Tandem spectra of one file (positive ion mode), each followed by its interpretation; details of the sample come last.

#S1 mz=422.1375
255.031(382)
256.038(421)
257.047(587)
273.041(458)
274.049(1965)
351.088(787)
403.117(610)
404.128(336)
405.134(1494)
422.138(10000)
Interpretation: Probably not a sample metabolite as such: iron adduct ion, FeC17H33NO5Cl+. Elutes at 2.7 min.

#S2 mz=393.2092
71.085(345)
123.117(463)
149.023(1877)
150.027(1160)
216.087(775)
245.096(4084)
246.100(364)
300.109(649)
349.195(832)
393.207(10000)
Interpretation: Best ion formula, uncertain: C16H34NaO9+. This ion alone may not settle the call. Elutes at 2.7 min.

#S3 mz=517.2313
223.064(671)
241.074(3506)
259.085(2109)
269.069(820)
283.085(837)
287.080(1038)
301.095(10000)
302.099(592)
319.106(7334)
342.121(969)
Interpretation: Formula candidates: C22H37N4O8S+ (score 0.14, explains 96%). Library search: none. Elutes at 2.7 min.

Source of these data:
Species: Alternaria
MS platform: Q Exactive
Preparation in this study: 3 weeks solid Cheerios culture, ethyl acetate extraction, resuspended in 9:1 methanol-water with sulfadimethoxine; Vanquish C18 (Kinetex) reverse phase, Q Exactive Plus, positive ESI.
Extract: ethyl acetate
Material: fungal culture extract
Method: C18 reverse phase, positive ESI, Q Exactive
Time: 3 weeks
Data set: Chemical and Genetic Fungal Diversity
Accession: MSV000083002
